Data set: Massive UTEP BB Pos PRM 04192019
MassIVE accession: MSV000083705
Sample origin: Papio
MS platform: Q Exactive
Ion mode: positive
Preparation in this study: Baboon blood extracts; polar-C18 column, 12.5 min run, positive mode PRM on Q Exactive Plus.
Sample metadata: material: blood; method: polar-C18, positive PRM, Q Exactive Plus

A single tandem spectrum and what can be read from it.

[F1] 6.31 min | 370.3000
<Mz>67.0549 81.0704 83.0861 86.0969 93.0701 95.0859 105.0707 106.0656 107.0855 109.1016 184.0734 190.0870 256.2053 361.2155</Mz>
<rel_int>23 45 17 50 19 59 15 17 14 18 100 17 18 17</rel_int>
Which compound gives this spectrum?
By mass alone: 109.1016 C8H13+, 106.0656 C7H8N+, 105.0707 C8H9+, 95.0859 C7H11+, 93.0701 C7H9+, 86.0969 C5H12N+, 83.0861 C6H11+, 81.0704 C6H9+, 67.0549 C5H7+.
